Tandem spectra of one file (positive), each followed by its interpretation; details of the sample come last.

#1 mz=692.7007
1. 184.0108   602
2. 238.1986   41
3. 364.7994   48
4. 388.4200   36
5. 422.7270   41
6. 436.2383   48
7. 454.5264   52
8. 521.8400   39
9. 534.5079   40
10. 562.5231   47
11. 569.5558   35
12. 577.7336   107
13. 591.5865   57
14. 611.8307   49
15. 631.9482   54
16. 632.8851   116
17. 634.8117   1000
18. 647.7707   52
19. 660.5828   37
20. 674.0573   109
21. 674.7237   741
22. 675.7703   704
Reads as inorganic or metal-containing ion. RT = 65.8 min

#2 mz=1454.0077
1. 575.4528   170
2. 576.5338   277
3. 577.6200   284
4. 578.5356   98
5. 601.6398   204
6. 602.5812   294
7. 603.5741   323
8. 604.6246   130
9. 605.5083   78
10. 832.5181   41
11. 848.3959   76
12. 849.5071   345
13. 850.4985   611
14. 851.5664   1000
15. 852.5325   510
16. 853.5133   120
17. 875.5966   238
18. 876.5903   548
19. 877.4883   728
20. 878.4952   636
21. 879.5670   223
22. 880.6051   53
Tentative composition C81H147O17P2+. Another ion of the same compound would help confirm this. Some main peaks are unassigned, so the spectrum may be mixed. RT = 65.9 min

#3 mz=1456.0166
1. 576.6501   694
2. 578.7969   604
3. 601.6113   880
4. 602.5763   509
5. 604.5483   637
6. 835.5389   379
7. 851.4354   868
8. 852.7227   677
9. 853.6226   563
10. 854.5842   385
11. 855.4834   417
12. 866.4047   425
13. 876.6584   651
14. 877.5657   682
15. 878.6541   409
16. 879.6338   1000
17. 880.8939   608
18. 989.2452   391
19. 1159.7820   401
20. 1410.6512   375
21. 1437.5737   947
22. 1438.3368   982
Tentative composition C81H149O17P2+. Another ion of the same compound would help confirm this. Some main peaks are unassigned, so the spectrum may be mixed. RT = 66.0 min

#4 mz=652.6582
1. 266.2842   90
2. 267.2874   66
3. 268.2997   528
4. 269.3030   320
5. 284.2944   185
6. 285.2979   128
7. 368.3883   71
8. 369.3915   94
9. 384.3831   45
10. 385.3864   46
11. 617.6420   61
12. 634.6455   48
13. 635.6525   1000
Composition C42H86NO3+; not identified further. RT = 66.1 min

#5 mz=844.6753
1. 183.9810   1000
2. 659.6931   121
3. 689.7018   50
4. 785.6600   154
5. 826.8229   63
Tentative composition C48H95NO8P+. A better scan would help confirm this. RT = 66.1 min

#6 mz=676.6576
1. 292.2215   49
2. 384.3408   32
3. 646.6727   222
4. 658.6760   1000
Composition C44H86NO3+; not identified further. A better scan would help confirm this. Some main peaks are unassigned, so the spectrum may be mixed. RT = 66.2 min

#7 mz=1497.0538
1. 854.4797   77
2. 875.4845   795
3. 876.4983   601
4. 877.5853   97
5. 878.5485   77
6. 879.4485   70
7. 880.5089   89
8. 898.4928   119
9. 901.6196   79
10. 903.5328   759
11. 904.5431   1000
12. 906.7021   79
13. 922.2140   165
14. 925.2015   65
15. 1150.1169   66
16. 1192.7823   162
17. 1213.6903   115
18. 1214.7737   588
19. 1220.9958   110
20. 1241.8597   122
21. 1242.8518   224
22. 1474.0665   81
Tentative composition C83H152NO17P2+. A better scan would help confirm this. Some main peaks are unassigned, so the spectrum may be mixed. RT = 66.4 min

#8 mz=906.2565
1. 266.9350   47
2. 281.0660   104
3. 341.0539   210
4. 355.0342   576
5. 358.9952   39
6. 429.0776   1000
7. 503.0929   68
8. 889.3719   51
Reads as siloxane background ion. A better scan would help confirm this. RT = 66.4 min

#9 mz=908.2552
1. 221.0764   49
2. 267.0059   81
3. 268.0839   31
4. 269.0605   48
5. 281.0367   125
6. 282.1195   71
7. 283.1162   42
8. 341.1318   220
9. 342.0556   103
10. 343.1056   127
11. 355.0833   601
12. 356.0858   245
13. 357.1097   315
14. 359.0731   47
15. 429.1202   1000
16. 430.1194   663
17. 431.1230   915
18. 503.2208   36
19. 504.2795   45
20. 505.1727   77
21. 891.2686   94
Reads as siloxane background ion. A better scan would help confirm this. RT = 66.4 min

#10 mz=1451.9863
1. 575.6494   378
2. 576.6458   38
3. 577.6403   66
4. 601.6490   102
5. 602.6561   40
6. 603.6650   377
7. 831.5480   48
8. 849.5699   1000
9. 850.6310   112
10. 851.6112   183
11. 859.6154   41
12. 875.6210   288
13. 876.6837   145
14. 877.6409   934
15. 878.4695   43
Tentative composition C79H146NaO17P2+. A better scan would help confirm this. Some main peaks are unassigned, so the spectrum may be mixed. RT = 66.5 min

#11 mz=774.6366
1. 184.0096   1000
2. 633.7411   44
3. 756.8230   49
Tentative composition C44H89NO7P+. A better scan would help confirm this. Some main peaks are unassigned, so the spectrum may be mixed. RT = 66.5 min

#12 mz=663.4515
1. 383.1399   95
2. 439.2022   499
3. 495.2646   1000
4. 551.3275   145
[M+H]+ of C42H63O4P; probably Tris(2,4-di-tert-butylphenyl)phosphate, CC(C)(C)c1ccc(OP(=O)(Oc2ccc(C(C)(C)C)cc2C(C)(C)C)Oc2ccc(C(C)(C)C)cc2C(C)(C)C)c(C(C)(C)C)c1 or a near isomer. RT = 66.5 min.
Ranked candidates for C42H63O4P [M+H]+: 43% Tris(2,4-di-tert-butylphenyl)phosphate, CC(C)(C)c1ccc(OP(=O)(Oc2ccc(C(C)(C)C)cc2C(C)(C)C)Oc2ccc(C(C)(C)C)cc2C(C)(C)C)c(C(C)(C)C)c1 | 3% tris(3,5-ditert-butylphenyl) phosphate, CC(C)(C)c1cc(OP(=O)(Oc2cc(C(C)(C)C)cc(C(C)(C)C)c2)Oc2cc(C(C)(C)C)cc(C(C)(C)C)c2)cc(C(C)(C)C)c1 | 54% other
Peaks: 551.3275 = C34H48O4P+ | 495.2646 = C30H40O4P+ | 439.2022 = C26H32O4P+ | 383.1399 = C22H24O4P+

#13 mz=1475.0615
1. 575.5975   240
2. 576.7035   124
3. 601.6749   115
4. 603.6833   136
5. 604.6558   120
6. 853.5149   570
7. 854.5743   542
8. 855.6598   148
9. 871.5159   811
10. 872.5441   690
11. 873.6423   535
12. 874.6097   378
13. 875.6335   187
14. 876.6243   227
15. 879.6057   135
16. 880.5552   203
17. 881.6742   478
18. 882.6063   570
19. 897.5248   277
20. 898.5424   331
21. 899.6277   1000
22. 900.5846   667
Tentative composition C81H152NO17P2+. The selected precursor is its M+2 isotope peak. RT = 66.6 min

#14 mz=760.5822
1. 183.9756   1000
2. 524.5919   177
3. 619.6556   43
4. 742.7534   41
Tentative composition C42H83NO8P+. A better scan would help confirm this. RT = 66.6 min

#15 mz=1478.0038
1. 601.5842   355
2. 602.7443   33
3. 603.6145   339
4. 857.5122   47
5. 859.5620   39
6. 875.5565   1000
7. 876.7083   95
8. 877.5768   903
Tentative composition C81H148NaO17P2+. A better scan would help confirm this. Some main peaks are unassigned, so the spectrum may be mixed. RT = 66.7 min

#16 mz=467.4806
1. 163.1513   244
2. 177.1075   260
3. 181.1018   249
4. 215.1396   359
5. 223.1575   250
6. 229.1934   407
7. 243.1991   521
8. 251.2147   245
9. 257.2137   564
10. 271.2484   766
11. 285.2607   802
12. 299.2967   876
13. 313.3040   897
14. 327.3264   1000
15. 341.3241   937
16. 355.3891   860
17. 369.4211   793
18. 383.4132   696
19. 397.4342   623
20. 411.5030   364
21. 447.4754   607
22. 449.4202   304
Tentative composition C31H63O2+. A better scan would help confirm this. Some main peaks are unassigned, so the spectrum may be mixed. RT = 66.7 min

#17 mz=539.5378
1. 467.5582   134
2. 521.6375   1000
Tentative composition C35H71O3+. A better scan would help confirm this. Some main peaks are unassigned, so the spectrum may be mixed. RT = 66.7 min

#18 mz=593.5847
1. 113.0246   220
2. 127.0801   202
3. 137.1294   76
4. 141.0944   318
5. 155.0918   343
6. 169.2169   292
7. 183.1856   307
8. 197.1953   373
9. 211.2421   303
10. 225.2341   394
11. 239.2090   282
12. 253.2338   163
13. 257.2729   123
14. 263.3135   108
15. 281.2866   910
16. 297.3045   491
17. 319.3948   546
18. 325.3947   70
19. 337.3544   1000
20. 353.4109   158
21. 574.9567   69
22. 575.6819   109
Tentative composition C39H77O3+. A better scan would help confirm this. Some main peaks are unassigned, so the spectrum may be mixed. RT = 66.8 min

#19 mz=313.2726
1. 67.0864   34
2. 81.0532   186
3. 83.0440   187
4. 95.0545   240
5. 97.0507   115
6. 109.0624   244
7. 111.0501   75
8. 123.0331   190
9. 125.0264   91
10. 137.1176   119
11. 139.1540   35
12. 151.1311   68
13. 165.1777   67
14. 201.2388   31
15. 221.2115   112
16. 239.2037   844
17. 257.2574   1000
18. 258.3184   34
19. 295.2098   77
Tentative composition C19H37O3+. A better scan would help confirm this. RT = 66.8 min

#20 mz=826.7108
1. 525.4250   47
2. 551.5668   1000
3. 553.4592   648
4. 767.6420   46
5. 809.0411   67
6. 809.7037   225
Composition C49H96NO8+; not identified further. A better scan would help confirm this. RT = 66.9 min

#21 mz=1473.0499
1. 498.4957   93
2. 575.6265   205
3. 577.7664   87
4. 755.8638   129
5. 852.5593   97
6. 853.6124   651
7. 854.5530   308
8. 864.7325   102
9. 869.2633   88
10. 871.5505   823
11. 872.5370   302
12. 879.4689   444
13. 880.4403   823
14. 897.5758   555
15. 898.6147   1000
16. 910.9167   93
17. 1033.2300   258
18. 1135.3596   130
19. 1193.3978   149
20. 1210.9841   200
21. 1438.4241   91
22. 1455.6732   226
Tentative composition C81H152NO17P2+. Some main peaks are unassigned, so the spectrum may be mixed. RT = 66.9 min

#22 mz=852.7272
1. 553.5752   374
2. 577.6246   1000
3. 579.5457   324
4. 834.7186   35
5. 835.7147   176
Tentative composition C51H98NO8+. A better scan would help confirm this. RT = 66.9 min

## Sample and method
Source: Homo sapiens
Mass spectrometer: LTQ Orbitrap Velos
Study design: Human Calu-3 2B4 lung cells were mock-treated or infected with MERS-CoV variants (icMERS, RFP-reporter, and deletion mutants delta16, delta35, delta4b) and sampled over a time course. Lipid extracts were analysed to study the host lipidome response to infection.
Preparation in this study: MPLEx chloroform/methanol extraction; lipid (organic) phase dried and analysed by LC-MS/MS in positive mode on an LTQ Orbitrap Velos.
This injection: method: lipidomics, positive mode; time: 3 hours; treatment: MERS-CoV delta35 mutant infection; material: Calu-3 2B4 cells
Study: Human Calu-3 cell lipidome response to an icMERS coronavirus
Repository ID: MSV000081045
